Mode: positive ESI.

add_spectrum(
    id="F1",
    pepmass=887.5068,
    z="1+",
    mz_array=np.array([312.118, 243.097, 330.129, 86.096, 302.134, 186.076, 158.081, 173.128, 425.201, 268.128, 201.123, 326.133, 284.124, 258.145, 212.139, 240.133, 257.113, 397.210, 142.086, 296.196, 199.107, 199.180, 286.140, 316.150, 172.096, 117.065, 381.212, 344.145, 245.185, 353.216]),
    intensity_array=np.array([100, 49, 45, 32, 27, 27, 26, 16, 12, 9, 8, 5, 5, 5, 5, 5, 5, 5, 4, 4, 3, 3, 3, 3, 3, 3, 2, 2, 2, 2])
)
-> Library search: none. No formula scored well. Small ions: 173.128 C8H17N2O2+, 158.081 C7H12NO3+, 86.096 C5H12N+. Commonly read as 86.096 (leucine or isoleucine immonium), though other structures fit. Retention 13.2 min.

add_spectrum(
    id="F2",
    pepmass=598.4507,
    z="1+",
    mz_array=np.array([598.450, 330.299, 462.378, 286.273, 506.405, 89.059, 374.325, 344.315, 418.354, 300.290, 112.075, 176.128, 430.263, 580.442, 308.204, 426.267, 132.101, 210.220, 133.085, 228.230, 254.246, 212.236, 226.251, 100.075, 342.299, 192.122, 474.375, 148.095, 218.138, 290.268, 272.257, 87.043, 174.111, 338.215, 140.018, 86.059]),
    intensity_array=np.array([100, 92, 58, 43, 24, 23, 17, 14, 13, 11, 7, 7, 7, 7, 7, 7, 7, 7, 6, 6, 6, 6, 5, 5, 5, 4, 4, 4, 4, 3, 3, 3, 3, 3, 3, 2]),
    ion=["precursor", "C19H40NO3+", "C25H52NO6+", "C17H36NO2+", "C27H56NO7+", "C4H9O2+", "C21H44NO4+", "C20H42NO3+", "", "C18H38NO2+", "", "C8H18NO3+", "C18H40NO10+", "C30H62NO9+", "", "", "", "", "C6H13O3+", "", "", "C14H30N+", "", "", "", "C8H18NO4+", "", "", "", "", "", "", "", "", "", ""]
)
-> Best ion formula, uncertain: C30H64NO10+. The call may need more than this one scan. Retention 13.3 min.

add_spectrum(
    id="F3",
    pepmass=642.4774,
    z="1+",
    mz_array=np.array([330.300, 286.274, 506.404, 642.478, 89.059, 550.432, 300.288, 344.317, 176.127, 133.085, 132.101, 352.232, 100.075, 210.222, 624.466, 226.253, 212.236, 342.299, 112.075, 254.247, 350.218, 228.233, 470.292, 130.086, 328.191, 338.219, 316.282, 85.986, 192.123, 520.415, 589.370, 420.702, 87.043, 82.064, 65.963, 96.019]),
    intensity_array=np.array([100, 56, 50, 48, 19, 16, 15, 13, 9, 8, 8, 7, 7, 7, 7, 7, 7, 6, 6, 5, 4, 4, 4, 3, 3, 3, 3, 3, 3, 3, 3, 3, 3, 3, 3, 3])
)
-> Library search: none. Tentative formulas, best first: C32H68NO11+ (score 0.66, explains 92%). Under C32H68NO11+: fragments: 624.466 C32H66NO10+, 550.432 C29H60NO8+, 506.404 C27H56NO7+, 352.232 C16H34NO7+, 342.299 C20H40NO3+, 330.300 C19H40NO3+, 300.288 C18H38NO2+, 286.274 C17H36NO2+, 254.247 C16H32NO+, 226.253 C15H32N+, 212.236 C14H30N+, 210.222 C14H28N+, 176.127 C8H18NO3+, 133.085 C6H13O3+, 132.101 C6H14NO2+, 112.075 C6H10NO+, 100.075 C5H10NO+, 89.059 C4H9O2+. Retention 13.4 min.

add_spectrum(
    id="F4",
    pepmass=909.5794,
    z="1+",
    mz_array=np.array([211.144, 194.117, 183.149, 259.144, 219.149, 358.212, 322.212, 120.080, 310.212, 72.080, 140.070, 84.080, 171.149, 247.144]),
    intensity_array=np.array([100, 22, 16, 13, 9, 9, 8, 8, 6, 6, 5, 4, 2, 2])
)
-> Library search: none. No formula scored well. Small ions: 140.070 C7H10NO2+, 120.080 C8H10N+, 72.080 C4H10N+. Retention 13.4 min.

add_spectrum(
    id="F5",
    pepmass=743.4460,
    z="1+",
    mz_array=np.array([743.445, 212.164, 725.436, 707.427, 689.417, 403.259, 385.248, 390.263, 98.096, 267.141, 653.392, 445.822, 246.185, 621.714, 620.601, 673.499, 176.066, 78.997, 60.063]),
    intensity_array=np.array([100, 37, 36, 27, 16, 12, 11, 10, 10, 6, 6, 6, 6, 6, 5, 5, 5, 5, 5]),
    ion=["precursor", "C12H22NO2+", "C41H61N2O9+", "C41H59N2O8+", "C41H57N2O7+", "C23H35N2O4+", "C23H33N2O3+", "C23H36NO4+", "C6H12N+", "", "C41H53N2O5+", "", "C16H24NO+", "", "", "", "", "", ""]
)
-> Best ion formula, uncertain: C41H63N2O10+. Retention 13.6 min.

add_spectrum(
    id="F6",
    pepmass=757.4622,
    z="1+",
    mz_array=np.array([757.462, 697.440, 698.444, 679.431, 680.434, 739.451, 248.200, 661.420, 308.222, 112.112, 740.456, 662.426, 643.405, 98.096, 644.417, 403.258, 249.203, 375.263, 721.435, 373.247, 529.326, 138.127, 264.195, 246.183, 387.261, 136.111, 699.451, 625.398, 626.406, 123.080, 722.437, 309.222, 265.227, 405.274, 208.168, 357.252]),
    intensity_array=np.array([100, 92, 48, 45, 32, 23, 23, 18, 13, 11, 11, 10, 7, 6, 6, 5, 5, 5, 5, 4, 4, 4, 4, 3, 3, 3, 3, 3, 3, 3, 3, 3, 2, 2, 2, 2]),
    ion=["precursor", "C40H61N2O8+", "", "C40H59N2O7+", "C37H62NO10+", "C42H63N2O9+", "C16H26NO+", "C40H57N2O6+", "C18H30NO3+", "C7H14N+", "", "C37H60NO9+", "", "C6H12N+", "", "C23H35N2O4+", "", "C22H35N2O3+", "", "C22H33N2O3+", "C30H45N2O6+", "", "", "", "", "", "", "", "", "", "", "", "", "", "", ""]
)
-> Best ion formula, uncertain: C42H65N2O10+. This scan alone may not settle the call. Retention 13.7 min.

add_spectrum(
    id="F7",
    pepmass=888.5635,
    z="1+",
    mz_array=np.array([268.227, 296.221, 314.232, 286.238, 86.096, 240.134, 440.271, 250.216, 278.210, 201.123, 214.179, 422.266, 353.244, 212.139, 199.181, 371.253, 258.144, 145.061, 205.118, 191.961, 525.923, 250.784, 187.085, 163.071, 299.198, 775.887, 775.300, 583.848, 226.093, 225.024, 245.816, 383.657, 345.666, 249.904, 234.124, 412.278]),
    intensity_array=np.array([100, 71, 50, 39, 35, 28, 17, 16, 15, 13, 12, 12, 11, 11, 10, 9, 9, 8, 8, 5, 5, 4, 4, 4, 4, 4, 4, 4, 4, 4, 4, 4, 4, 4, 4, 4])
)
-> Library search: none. No formula scored well. Small ions: 145.061 C5H9N2O3+, 86.096 C5H12N+. Commonly read as 86.096 (leucine or isoleucine immonium), though other structures fit. Retention 13.9 min.

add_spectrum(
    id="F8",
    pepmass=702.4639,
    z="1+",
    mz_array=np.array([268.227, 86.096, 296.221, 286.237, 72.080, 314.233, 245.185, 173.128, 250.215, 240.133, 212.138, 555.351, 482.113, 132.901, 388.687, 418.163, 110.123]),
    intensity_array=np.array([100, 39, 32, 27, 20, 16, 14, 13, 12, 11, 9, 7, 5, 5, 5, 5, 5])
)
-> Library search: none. Tentative formulas, best first: C34H64N5O10+ (score 0.19, explains 84%). Small ions: 173.128 C8H17N2O2+, 86.096 C5H12N+, 72.080 C4H10N+. Commonly read as 86.096 (leucine or isoleucine immonium), though other structures fit. Retention 13.9 min.

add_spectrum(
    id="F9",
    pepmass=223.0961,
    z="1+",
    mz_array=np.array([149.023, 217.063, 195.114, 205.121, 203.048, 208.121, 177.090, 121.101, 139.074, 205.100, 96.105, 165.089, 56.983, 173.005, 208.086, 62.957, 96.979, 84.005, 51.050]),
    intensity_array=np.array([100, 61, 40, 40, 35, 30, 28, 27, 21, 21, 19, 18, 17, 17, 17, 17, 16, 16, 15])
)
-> Ion C12H15O4+, likely [M+H]+ of C12H14O4; structure open. Retention 14.0 min.

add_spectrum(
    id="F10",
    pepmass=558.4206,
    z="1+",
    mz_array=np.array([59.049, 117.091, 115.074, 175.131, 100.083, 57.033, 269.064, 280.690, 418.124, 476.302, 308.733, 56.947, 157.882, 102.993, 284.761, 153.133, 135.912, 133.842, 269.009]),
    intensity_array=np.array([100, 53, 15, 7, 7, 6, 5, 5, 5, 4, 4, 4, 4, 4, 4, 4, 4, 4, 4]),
    ion=["C3H7O+", "C6H13O2+", "C6H11O2+", "", "", "C3H5O+", "", "", "", "", "", "", "", "", "", "", "", "", ""]
)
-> [M+NH4]+ of C27H56O10, probably PPG (9), CC(O)COC(C)COC(C)COC(C)COC(C)COC(C)COC(C)COC(C)COC(C)CO. This scan alone may not settle the call. Retention 14.4 min.
Possible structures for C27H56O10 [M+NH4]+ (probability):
  PPG (9), CC(O)COC(C)COC(C)COC(C)COC(C)COC(C)COC(C)COC(C)COC(C)CO: 0.87
  not listed: 0.13

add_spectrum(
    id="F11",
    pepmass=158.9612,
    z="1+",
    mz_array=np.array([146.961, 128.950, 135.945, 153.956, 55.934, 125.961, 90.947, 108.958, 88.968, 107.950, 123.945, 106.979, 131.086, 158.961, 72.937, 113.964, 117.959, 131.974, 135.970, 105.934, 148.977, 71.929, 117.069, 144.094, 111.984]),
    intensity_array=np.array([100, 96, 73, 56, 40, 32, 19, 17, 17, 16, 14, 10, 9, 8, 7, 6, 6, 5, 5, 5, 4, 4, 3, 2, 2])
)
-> Reads as inorganic or metal-containing ion. Retention 14.6 min.

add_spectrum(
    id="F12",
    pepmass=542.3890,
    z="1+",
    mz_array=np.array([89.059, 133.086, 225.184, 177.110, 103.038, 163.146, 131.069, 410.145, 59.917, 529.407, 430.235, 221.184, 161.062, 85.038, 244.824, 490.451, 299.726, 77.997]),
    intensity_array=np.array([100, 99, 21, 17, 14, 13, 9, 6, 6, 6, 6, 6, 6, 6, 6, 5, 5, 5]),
    ion=["C4H9O2+", "C6H13O3+", "C14H25O2+", "", "C4H7O3+", "", "C6H11O3+", "", "", "", "", "", "", "", "", "", "", ""]
)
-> Ion C26H56NO10+, likely [M+NH4]+ of C26H52O10; structure open. This scan alone may not settle the call. Retention 14.6 min.

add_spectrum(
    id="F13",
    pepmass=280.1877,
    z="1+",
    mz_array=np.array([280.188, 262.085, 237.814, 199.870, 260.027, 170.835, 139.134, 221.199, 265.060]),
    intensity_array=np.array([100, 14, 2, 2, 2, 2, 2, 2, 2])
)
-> Composition C14H27NNaO3+; not identified further. Another ion of the same compound would help confirm this. Retention 14.8 min.

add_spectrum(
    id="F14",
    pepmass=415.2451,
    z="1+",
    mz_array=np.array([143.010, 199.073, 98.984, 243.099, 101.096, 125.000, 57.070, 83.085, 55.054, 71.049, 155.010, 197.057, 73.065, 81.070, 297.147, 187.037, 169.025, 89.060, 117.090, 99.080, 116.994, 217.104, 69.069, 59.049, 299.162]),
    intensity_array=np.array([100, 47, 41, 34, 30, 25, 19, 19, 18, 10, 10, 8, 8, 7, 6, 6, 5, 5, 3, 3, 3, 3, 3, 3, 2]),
    ion=["C2H8O5P+", "C6H16O5P+", "H4O4P+", "C8H20O6P+", "C6H13O+", "C2H6O4P+", "C4H9+", "C6H11+", "C4H7+", "C4H7O+", "C3H8O5P+", "C6H14O5P+", "C4H9O+", "C6H9+", "", "C4H12O6P+", "C4H10O5P+", "C4H9O2+", "", "", "", "", "", "", ""]
)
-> Ion C18H40O8P+, likely [M+H]+ of C18H39O8P; structure open. Retention 14.9 min.
Possible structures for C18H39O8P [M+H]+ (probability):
  bis(2-butoxyethyl) 2-(3-hydroxybutoxy)ethyl phosphate, CCCCOCCOP(=O)(OCCOCCCC)OCCOCCC(C)O: 0.30
  bis(2-butoxyethyl) 2-(2-hydroxybutoxy)ethyl phosphate, CCCCOCCOP(=O)(OCCOCCCC)OCCOCC(O)CC (in silico): 0.06
  bis(2-butoxyethyl) 2-(4-hydroxybutoxy)ethyl phosphate, CCCCOCCOP(=O)(OCCOCCCC)OCCOCCCCO: 0.05
  bis(2-butoxyethyl) 2-(1-hydroxybutoxy)ethyl phosphate, CCCCOCCOP(=O)(OCCOCCCC)OCCOC(O)CCC: 0.05
  not listed: 0.54

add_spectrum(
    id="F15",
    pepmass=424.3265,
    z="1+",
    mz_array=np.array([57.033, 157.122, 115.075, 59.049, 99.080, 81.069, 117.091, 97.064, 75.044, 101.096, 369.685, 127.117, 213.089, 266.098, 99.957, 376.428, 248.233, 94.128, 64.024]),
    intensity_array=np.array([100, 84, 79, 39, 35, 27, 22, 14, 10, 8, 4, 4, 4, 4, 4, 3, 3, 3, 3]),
    ion=["C3H5O+", "C9H17O2+", "C6H11O2+", "C3H7O+", "C6H11O+", "C6H9+", "C6H13O2+", "C6H9O+", "C3H7O2+", "C6H13O+", "", "", "", "", "", "", "", "", ""]
)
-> Tentatively C=CCOCC(C)OCC(C)OCC(C)OCC(C)OCC(C)OCC(C)O (C21H42O7, [M+NH4]+). Retention 15.1 min.
Possible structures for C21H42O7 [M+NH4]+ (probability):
  C=CCOCC(C)OCC(C)OCC(C)OCC(C)OCC(C)OCC(C)O: 0.62
  C=CCOC(C)COC(C)COC(C)COC(C)COC(C)COC(C)CO (in silico): 0.03
  not listed: 0.35

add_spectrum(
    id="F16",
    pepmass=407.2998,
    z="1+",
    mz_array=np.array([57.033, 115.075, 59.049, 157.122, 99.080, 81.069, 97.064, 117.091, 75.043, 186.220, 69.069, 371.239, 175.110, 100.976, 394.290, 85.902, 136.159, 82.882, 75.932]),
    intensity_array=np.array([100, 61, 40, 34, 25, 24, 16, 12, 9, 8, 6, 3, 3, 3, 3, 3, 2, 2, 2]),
    ion=["C3H5O+", "C6H11O2+", "C3H7O+", "C9H17O2+", "C6H11O+", "C6H9+", "C6H9O+", "C6H13O2+", "C3H7O2+", "", "C5H9+", "", "", "", "", "", "", "", ""]
)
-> Tentatively C=CCOCC(C)OCC(C)OCC(C)OCC(C)OCC(C)OCC(C)O (C21H42O7, [M+H]+). Likely class: Organooxygen compounds. Retention 15.2 min.
Possible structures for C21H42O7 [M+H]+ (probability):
  C=CCOCC(C)OCC(C)OCC(C)OCC(C)OCC(C)OCC(C)O: 0.55
  not listed: 0.45

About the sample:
Source given for the study: environmental samples
Acquired on: Q Exactive
Study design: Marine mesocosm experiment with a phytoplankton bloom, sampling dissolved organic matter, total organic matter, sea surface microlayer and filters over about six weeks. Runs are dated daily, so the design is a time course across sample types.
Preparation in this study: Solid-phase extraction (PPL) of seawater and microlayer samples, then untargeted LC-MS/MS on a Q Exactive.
Sample: material: sea surface microlayer; setting: seaspray mesocosm; extract: solid-phase extraction (PPL)
Study: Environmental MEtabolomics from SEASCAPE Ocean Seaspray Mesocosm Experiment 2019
